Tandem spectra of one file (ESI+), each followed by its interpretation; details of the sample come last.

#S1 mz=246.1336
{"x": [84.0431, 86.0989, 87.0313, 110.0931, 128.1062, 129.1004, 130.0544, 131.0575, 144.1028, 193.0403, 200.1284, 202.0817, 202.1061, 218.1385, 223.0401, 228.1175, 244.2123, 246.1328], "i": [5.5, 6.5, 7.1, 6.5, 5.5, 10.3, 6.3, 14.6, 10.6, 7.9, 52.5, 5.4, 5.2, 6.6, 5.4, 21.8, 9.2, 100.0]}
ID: Ion C11H20NO5+, likely [M+H]+ of C11H19NO5; structure open. Retention 0.5 min.

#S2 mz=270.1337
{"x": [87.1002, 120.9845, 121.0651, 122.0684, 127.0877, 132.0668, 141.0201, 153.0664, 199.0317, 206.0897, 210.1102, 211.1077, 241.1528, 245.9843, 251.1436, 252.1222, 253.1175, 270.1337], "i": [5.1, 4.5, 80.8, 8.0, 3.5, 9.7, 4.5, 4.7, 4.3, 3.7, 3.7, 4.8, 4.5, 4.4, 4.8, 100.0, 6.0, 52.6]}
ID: Tentative composition C13H20NO5+. A better scan would help confirm this. Retention 0.5 min.
Peak formulas, by exact mass: 121.0651: C8H9O+; 252.1222: C13H18NO4+; 270.1337: C13H20NO5+ precursor

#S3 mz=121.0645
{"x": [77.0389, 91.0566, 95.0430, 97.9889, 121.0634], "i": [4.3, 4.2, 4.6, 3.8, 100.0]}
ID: The ion is C8H9O+. Retention 0.5 min.

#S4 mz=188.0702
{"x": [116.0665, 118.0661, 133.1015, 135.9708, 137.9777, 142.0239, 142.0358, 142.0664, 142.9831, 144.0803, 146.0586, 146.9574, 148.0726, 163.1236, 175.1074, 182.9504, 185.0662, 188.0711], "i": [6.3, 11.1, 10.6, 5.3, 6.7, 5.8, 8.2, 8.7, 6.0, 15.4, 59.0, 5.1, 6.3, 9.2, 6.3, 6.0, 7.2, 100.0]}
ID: The ion is C11H10NO2+. Retention 1.3 min.

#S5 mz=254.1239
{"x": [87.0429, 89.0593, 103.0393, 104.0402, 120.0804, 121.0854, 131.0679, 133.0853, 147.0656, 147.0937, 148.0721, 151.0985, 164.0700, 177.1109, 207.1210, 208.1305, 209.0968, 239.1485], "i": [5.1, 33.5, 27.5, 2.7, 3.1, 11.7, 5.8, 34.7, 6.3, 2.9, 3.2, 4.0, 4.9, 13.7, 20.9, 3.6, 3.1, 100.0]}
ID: Tentative composition C9H20NO7+. Retention 1.8 min.
Peak formulas, by exact mass: 89.0593: C4H9O2+; 103.0393: C4H7O3+; 121.0854: C5H13O3+; 147.0656: C6H11O4+; 164.0700: C9H10NO2+

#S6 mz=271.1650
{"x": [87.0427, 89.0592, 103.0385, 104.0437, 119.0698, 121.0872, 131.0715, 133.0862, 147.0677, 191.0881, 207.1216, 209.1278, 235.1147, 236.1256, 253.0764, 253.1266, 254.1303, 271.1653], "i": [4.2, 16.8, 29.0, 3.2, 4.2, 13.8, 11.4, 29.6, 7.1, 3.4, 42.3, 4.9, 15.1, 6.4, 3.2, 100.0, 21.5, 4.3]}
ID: By mass alone: 103.0385 C4H7O3+, 89.0592 C4H9O2+. No formula scored well. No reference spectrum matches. Retention 1.8 min.

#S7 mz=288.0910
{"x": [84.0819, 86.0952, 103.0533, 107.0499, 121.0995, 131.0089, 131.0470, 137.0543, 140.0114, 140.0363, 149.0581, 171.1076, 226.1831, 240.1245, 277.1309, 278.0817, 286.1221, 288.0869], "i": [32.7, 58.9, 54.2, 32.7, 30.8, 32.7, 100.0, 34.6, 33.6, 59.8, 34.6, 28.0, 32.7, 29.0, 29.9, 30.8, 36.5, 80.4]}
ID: By mass alone: 107.0499 C7H7O+, 103.0533 C8H7+. No formula scored well. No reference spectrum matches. Retention 1.8 min.

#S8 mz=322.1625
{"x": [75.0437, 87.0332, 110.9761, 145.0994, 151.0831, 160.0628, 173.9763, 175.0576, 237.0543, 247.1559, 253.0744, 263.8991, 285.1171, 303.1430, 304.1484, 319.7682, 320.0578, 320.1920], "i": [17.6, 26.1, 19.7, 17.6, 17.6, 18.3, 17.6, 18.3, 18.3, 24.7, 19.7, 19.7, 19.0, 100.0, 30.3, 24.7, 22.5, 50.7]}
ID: By mass alone: 75.0437 C3H7O2+. No formula scored well. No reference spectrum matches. Retention 1.9 min.

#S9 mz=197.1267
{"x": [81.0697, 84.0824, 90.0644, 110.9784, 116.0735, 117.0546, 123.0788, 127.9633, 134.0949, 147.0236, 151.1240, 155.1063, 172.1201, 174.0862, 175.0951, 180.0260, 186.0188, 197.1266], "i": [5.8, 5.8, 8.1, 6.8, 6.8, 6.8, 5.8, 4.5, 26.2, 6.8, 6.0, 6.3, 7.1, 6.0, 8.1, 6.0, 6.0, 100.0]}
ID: By mass alone: 81.0697 C6H9+. No formula scored well. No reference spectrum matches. Retention 1.9 min.

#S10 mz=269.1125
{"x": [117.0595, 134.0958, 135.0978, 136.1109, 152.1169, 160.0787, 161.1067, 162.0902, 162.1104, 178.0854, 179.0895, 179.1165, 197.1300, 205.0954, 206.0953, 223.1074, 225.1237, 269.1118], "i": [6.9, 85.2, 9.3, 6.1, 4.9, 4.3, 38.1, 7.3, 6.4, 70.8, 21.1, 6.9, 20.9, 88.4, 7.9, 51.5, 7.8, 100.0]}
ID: Ion C12H17N2O5+, likely [M+H]+ of C12H16N2O5; structure open. Retention 2.2 min.
Peak formulas, by exact mass: 134.0958: C9H12N+; 136.1109: C9H14N+; 161.1067: C10H13N2+; 162.0902: C10H12NO+; 178.0854: C10H12NO2+; 179.1165: C10H15N2O+; 223.1074: C11H15N2O3+; 225.1237: C11H17N2O3+; 269.1118: C12H17N2O5+ precursor
Ranked candidates for C12H16N2O5 [M+H]+: 0.18 NC(CCCCn1c(C=O)ccc1C(=O)O)C(=O)O (in silico); 0.82 something else

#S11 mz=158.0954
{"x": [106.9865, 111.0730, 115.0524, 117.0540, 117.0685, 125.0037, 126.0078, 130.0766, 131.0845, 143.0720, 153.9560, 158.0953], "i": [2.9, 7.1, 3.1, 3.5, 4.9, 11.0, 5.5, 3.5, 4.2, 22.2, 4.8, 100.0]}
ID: Tentative composition C11H12N+. A better scan would help confirm this. Retention 2.2 min.

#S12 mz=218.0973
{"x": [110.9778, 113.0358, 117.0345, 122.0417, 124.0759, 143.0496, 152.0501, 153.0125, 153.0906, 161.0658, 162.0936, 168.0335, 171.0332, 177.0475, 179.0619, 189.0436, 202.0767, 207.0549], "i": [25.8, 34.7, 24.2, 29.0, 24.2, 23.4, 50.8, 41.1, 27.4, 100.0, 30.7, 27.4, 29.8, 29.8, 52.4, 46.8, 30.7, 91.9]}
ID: By mass alone: 152.0501 C11H6N+, 124.0759 C7H10NO+. No formula scored well. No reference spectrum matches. Retention 2.2 min.

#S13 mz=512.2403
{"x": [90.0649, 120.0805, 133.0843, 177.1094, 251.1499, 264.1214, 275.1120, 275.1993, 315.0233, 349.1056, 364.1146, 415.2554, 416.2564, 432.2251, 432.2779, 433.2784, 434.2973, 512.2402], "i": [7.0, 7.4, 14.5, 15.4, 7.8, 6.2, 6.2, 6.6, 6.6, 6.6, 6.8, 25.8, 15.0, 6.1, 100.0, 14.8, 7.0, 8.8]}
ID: Tentative composition C18H42NO13S+. A better scan would help confirm this. Retention 2.4 min.

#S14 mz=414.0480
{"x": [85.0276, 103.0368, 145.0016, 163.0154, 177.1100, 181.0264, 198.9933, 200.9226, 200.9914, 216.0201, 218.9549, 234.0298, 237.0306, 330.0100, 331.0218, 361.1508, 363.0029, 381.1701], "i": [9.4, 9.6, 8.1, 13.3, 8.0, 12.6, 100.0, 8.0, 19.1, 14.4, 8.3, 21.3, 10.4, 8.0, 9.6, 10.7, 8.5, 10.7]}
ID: The ion is C12H23Cl3NO8+. Retention 2.4 min.

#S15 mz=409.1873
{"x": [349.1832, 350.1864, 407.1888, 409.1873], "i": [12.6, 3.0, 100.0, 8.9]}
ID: Tentative composition C22H25N4O4+. A better scan would help confirm this. Much of the strong signal is not assigned to this ion. Retention 2.5 min.

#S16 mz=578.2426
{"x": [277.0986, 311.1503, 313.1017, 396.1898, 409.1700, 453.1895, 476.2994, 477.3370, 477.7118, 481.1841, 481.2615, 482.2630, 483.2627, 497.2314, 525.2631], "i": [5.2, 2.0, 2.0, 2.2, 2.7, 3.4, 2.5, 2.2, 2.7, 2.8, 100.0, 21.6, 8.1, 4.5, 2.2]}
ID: Ranked ion formulas (unconfirmed): C30H41KN3O4S+, score 0.56. Top candidate: [M+K]+ of C30H41N3O4S. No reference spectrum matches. Retention 2.5 min.

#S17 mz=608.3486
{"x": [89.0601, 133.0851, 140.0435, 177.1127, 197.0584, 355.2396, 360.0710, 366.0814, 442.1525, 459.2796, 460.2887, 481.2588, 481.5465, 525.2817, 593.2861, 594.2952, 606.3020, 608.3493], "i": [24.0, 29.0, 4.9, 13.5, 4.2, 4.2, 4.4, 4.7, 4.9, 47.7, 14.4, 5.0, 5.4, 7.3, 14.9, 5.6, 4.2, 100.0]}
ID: By mass alone: 89.0601 C4H9O2+. No formula scored well. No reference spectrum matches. Retention 2.6 min.

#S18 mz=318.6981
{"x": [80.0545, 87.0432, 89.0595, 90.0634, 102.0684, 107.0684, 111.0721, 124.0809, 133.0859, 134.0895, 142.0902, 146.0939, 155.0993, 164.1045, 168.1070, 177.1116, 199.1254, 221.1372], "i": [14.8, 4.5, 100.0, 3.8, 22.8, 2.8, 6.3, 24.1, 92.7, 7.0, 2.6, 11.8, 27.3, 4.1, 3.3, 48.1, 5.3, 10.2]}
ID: By mass alone: 89.0595 C4H9O2+. No formula scored well. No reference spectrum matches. Retention 3.0 min.

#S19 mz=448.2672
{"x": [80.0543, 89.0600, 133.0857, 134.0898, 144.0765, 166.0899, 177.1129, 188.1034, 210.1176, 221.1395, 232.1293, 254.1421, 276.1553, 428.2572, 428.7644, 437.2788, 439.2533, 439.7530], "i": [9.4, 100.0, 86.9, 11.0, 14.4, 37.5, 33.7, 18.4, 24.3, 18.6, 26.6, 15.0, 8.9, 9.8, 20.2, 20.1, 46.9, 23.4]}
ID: By mass alone: 89.0600 C4H9O2+. No formula scored well. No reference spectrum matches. Retention 3.3 min.

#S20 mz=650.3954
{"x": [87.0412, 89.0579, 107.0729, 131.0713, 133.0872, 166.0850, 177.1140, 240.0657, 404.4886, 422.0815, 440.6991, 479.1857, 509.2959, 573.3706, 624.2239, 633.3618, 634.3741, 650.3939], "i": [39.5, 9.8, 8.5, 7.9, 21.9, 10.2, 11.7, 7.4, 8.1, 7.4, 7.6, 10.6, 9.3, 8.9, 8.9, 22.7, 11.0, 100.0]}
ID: Tentative composition C28H60NO15+. Retention 3.3 min.

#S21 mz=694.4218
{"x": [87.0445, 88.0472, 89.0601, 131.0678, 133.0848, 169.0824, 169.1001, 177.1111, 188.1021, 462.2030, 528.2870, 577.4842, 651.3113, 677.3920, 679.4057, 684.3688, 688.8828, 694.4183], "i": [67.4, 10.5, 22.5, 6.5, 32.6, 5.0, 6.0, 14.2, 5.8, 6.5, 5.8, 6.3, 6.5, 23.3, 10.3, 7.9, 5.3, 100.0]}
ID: Tentative composition C30H64NO16+. Retention 3.4 min.
Peak formulas, by exact mass: 87.0445: C4H7O2+; 89.0601: C4H9O2+; 169.1001: C13H13+; 677.3920: C30H61O16+; 694.4183: C30H64NO16+ precursor

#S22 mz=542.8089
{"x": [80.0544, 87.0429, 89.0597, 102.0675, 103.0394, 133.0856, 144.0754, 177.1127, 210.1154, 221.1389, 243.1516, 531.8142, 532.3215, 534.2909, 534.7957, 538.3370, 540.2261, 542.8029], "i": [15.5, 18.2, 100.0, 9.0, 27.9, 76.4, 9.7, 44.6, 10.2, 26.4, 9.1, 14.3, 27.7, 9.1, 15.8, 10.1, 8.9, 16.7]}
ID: By mass alone: 103.0394 C4H7O3+, 89.0597 C4H9O2+. No formula scored well. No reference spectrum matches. Retention 3.5 min.

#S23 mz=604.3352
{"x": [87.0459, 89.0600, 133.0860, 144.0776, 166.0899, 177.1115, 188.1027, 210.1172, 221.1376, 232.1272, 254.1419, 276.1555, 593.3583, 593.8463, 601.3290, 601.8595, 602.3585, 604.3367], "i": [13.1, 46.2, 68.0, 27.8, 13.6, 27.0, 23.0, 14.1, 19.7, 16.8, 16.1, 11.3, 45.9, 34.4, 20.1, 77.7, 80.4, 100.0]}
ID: By mass alone: 89.0600 C4H9O2+. No formula scored well. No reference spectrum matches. Retention 3.6 min.

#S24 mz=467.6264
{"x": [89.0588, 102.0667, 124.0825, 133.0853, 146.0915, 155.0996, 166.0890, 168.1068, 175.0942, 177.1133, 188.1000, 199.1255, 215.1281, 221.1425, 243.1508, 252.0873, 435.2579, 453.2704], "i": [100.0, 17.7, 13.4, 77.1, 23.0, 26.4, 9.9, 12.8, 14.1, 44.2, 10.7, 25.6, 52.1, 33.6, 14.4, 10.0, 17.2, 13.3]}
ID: By mass alone: 146.0915 C5H12N3O2+, 89.0588 C4H9O2+. No formula scored well. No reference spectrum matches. Retention 3.7 min.

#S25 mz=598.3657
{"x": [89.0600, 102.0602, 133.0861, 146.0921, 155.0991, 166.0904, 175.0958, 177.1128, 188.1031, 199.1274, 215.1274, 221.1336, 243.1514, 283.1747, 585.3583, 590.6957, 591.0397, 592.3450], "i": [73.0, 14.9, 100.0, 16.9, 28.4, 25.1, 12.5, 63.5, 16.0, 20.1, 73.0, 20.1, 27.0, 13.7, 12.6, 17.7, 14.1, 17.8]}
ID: By mass alone: 89.0600 C4H9O2+. No formula scored well. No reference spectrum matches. Retention 3.9 min.

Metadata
Source: Homo sapiens
Instrument: maXis impact HD
Study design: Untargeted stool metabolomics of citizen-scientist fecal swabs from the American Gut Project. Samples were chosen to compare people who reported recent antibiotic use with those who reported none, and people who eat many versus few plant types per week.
Material: stool (fecal swab)
Method: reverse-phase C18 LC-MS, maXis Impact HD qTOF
Extract: 90% ethanol-water
Project: American Gut Phase 1 - Metabolomics
MassIVE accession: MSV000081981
